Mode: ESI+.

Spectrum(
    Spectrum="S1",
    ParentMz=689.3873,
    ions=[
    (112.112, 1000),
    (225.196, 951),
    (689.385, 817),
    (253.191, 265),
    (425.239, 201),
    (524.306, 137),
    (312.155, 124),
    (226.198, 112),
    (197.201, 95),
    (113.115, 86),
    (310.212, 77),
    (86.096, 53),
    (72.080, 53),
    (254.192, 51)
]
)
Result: C34H53N6O9+; most likely C34H52N6O9 as [M+H]+. No structure assigned. (p = 0.84). RT 440 s.
Peaks:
  72.080 C4H10N+
  86.096 C5H12N+
  112.112 C7H14N+
  197.201 C12H25N2+
  225.196 C13H25N2O+
  253.191 C14H25N2O2+
  310.212 C16H28N3O3+
  312.155 C14H22N3O5+
  425.239 C20H33N4O6+
  524.306 C25H42N5O7+
  689.385 C34H53N6O9+ precursor

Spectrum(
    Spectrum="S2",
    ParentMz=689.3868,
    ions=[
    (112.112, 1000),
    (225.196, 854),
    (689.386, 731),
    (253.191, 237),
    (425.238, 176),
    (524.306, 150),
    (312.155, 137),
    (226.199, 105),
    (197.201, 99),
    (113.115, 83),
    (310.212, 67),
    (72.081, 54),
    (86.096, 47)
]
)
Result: C34H53N6O9+; most likely C34H52N6O9 as [M+H]+. No structure assigned. (p = 0.84). RT 442 s.
Peaks:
  72.081 C4H10N+
  86.096 C5H12N+
  112.112 C7H14N+
  197.201 C12H25N2+
  225.196 C13H25N2O+
  253.191 C14H25N2O2+
  310.212 C16H28N3O3+
  312.155 C14H22N3O5+
  425.238 C20H33N4O6+
  689.386 C34H53N6O9+ precursor

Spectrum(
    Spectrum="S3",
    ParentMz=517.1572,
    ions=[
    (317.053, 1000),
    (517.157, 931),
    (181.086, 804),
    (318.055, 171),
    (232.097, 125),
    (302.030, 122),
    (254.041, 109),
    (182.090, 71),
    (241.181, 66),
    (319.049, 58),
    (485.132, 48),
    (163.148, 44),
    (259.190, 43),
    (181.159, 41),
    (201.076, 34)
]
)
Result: C24H29N4O5S2+; most likely C24H28N4O5S2 as [M+H]+. No structure assigned. (p = 0.70). RT 447 s.
Peaks:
  163.148 C12H19+
  181.086 C10H13O3+
  181.159 C12H21O+
  232.097 C13H14NO3+
  254.041 C10H12N3OS2+
  302.030 C15H12NO2S2+
  317.053 C14H13N4OS2+
  319.049 C13H11N4O4S+
  517.157 C24H29N4O5S2+ precursor

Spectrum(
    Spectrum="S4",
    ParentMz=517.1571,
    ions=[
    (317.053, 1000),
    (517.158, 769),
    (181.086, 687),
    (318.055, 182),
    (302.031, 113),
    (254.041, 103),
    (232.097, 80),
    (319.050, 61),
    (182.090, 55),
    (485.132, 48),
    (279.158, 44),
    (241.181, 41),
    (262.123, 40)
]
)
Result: C24H29N4O5S2+; most likely C24H28N4O5S2 as [M+H]+. No structure assigned. (p = 0.70). RT 448 s.
Peaks:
  181.086 C10H13O3+
  232.097 C13H14NO3+
  254.041 C10H12N3OS2+
  279.158 C16H23O4+
  317.053 C14H13N4OS2+
  319.050 C13H11N4O4S+
  517.158 C24H29N4O5S2+ precursor

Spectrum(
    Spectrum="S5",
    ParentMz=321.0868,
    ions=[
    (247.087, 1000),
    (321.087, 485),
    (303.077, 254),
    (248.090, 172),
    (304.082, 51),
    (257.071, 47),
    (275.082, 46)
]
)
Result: C18H13N2O4+; most likely C18H12N2O4 as [M+H]+. No structure assigned. (p = 0.73). RT 448 s.
Peaks:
  247.087 C16H11N2O+
  257.071 C17H9N2O+
  275.082 C17H11N2O2+
  303.077 C18H11N2O3+
  321.087 C18H13N2O4+ precursor

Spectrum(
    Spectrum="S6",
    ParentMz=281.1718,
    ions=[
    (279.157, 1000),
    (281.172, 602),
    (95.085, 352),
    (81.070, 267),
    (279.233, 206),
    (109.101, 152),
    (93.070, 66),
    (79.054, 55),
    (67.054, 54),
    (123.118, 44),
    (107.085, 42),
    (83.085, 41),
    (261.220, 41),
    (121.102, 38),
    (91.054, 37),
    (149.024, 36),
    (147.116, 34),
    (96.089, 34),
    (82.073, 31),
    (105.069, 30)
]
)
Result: C14H26NaO4+; most likely C14H26O4 as [M+Na]+. No structure assigned. RT 452 s.

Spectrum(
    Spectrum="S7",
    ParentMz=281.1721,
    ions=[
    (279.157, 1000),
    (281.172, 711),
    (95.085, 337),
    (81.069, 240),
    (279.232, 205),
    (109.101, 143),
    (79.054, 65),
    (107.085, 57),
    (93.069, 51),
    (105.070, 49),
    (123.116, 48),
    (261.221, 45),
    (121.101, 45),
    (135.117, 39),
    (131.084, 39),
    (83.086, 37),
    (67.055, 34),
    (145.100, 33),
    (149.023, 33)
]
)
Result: C14H26NaO4+; most likely C14H26O4 as [M+Na]+. No structure assigned. RT 453 s.

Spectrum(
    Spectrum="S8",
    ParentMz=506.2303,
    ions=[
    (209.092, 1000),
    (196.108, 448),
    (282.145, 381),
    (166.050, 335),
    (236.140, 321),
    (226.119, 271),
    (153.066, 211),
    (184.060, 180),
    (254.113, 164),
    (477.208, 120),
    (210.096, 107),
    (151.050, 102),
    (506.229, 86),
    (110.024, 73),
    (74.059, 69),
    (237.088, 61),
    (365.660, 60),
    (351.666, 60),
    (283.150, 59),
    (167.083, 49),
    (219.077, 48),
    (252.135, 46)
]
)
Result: Low-mass fragments fit 153.066 C7H9N2O2+, 110.024 C5H4NO2+. RT 455 s.

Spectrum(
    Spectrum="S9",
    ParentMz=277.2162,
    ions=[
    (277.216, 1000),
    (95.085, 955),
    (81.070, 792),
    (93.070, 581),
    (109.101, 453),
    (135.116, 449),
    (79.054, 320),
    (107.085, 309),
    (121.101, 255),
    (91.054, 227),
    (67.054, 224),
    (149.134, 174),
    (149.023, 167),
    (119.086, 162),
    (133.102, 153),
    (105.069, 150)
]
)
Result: Likely the lipid FA 18:3;O (C18H30O3, [M+H-H2O]+). (p = 0.71). RT 458 s.
Peaks:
  67.054 C5H7+
  79.054 C6H7+
  81.070 C6H9+
  91.054 C7H7+
  93.070 C7H9+
  95.085 C7H11+
  105.069 C8H9+
  107.085 C8H11+
  109.101 C8H13+
  119.086 C9H11+
  121.101 C9H13+
  133.102 C10H13+
  135.116 C10H15+
  277.216 C18H29O2+ precursor

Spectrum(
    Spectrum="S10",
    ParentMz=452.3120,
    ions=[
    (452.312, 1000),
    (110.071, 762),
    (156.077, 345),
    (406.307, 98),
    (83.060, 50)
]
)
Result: C24H42N3O5+; most likely C24H41N3O5 as [M+H]+. No structure assigned. (p = 0.82). RT 466 s.
Peaks:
  83.060 C4H7N2+
  110.071 C5H8N3+
  156.077 C6H10N3O2+
  406.307 C23H40N3O3+
  452.312 C24H42N3O5+ precursor
Candidates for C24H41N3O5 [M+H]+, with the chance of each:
  O=C(O)CCCCCCCCCCCCCCCCC(=O)NC(Cc1cnc[nH]1)C(=O)O (in silico): 12%
  O=C(CCCCCCCC1OC1CCCCCCCCO)NC(Cc1cnc[nH]1)C(=O)O (in silico): 7%
  not listed: 81%

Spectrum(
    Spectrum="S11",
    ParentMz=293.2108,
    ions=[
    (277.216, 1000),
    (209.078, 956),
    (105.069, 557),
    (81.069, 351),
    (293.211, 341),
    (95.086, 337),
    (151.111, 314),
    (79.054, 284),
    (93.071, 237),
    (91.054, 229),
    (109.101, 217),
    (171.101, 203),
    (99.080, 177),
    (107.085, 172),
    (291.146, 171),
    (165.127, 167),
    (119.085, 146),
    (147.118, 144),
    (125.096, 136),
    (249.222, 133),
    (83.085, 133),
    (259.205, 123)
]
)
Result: Ion formula C18H29O3+; adduct and structure open. (p = 0.99). RT 469 s.
Peaks:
  79.054 C6H7+
  81.069 C6H9+
  83.085 C6H11+
  91.054 C7H7+
  93.071 C7H9+
  95.086 C7H11+
  99.080 C6H11O+
  105.069 C8H9+
  107.085 C8H11+
  109.101 C8H13+
  119.085 C9H11+
  125.096 C8H13O+
  151.111 C10H15O+
  165.127 C11H17O+
  171.101 C9H15O3+
  249.222 C17H29O+
  293.211 C18H29O3+ precursor

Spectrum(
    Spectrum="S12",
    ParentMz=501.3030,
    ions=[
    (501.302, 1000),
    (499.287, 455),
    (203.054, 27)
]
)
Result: Ion formula C24H46NaO9+; adduct and structure open. Another ion of the same compound would help confirm this. RT 484 s.

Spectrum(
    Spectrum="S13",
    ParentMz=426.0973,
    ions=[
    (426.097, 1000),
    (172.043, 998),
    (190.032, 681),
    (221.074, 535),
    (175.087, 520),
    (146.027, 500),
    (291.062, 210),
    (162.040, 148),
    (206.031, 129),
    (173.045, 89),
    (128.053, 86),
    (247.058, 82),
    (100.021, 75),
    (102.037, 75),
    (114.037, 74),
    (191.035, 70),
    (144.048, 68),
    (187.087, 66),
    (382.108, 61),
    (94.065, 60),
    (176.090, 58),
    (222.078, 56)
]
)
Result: C18H24N3O3S3+; most likely C18H23N3O3S3 as [M+H]+. No structure assigned. (p = 0.77). RT 504 s.
Peaks:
  94.065 C6H8N+
  100.021 C4H6NS+
  102.037 C4H8NS+
  114.037 C5H8NS+
  128.053 C6H10NS+
  144.048 C6H10NOS+
  146.027 C5H8NO2S+
  162.040 C6H12NS2+
  172.043 C7H10NO2S+
  175.087 C10H11N2O+
  187.087 C11H11N2O+
  190.032 C10H8NOS+
  206.031 C7H12NO2S2+
  221.074 C11H13N2OS+
  247.058 C17H11S+
  291.062 C14H15N2OS2+
  382.108 C17H24N3OS3+
  426.097 C18H24N3O3S3+ precursor
Candidates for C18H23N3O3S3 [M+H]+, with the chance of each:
  CN1C(C(=O)O)CSC1C1CSC(C2CSC(c3ccccc3O)=N2)N1C (in silico): 15%
  not listed: 85%

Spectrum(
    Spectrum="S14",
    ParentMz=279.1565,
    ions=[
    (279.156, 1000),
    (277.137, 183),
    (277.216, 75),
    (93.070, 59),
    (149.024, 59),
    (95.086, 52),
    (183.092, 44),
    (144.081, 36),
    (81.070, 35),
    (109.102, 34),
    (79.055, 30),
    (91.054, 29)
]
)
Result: Ion formula probably C14H24NaO4+. RT 504 s.

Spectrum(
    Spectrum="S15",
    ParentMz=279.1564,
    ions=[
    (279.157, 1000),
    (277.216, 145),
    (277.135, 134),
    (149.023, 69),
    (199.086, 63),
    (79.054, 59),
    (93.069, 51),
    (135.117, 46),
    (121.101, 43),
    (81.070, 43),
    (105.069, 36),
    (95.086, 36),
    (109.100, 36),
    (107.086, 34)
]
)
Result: Ion formula probably C14H24NaO4+. RT 505 s.

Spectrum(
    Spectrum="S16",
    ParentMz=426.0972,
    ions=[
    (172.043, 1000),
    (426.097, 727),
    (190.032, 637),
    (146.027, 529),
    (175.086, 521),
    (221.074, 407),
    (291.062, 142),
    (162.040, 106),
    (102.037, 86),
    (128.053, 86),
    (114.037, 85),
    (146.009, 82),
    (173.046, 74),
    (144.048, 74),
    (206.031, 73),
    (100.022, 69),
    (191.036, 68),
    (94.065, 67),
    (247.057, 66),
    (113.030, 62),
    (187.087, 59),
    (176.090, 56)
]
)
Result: C18H24N3O3S3+; most likely C18H23N3O3S3 as [M+H]+. No structure assigned. (p = 0.77). RT 506 s.
Peaks:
  94.065 C6H8N+
  100.022 C4H6NS+
  102.037 C4H8NS+
  114.037 C5H8NS+
  128.053 C6H10NS+
  144.048 C6H10NOS+
  146.009 C5H8NS2+
  146.027 C5H8NO2S+
  162.040 C6H12NS2+
  172.043 C7H10NO2S+
  175.086 C10H11N2O+
  187.087 C11H11N2O+
  190.032 C10H8NOS+
  206.031 C7H12NO2S2+
  221.074 C11H13N2OS+
  291.062 C14H15N2OS2+
  426.097 C18H24N3O3S3+ precursor
Candidates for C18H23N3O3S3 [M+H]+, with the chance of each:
  CN1C(C(=O)O)CSC1C1CSC(C2CSC(c3ccccc3O)=N2)N1C (in silico): 15%
  not listed: 85%

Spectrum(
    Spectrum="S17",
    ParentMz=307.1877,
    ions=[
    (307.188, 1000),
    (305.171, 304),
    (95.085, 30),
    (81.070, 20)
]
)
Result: Ion formula probably C16H28NaO4+. RT 508 s.

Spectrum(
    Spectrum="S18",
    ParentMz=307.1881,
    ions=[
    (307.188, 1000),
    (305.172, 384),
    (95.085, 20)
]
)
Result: Ion formula probably C16H28NaO4+. RT 509 s.

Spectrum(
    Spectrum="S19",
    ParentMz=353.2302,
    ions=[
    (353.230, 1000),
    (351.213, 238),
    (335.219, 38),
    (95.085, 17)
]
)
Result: Ion formula probably C18H34NaO5+. A better scan would help confirm this. RT 512 s.

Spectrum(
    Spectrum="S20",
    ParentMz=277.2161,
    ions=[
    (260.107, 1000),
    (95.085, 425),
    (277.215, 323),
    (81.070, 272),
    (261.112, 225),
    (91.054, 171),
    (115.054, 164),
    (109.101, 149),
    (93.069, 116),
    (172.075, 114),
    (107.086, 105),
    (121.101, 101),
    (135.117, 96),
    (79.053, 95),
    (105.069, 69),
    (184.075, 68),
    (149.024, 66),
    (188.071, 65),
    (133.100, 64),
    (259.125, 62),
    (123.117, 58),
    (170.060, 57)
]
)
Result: Ion formula C18H29O2+; adduct and structure open. (p = 1.00). RT 517 s.
Peaks:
  79.053 C6H7+
  81.070 C6H9+
  91.054 C7H7+
  93.069 C7H9+
  95.085 C7H11+
  105.069 C8H9+
  107.086 C8H11+
  109.101 C8H13+
  115.054 C9H7+
  121.101 C9H13+
  123.117 C9H15+
  133.100 C10H13+
  135.117 C10H15+
  277.215 C18H29O2+ precursor
Candidates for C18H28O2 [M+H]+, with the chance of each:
  Bolandiol, CC12CCC3C4CCC(O)C=C4CCC3C1CCC2O: 11%
  not listed: 89%

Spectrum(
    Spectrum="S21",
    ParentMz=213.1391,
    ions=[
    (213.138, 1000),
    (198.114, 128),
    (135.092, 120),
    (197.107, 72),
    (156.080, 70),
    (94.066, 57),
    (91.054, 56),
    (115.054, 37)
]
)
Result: C14H17N2+; most likely C14H16N2 as [M+H]+. No structure assigned. Likely class: Diazines. (p = 0.99). RT 523 s.
Peaks:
  91.054 C7H7+
  94.066 C6H8N+
  115.054 C9H7+
  135.092 C8H11N2+
  197.107 C13H13N2+
  213.138 C14H17N2+ precursor

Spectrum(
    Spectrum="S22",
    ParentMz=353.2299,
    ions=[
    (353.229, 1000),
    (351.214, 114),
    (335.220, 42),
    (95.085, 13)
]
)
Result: Ion formula C18H34NaO5+; adduct and structure open. RT 527 s.

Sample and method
Species: Burkholderia cenocepacia
MS platform: impact II
Method: positive mode, impact II
Genotype: hmgA mutant (pyomelanin-producing)
Medium: synthetic CF sputum medium (SCFM2)
Strain: K56-2
Data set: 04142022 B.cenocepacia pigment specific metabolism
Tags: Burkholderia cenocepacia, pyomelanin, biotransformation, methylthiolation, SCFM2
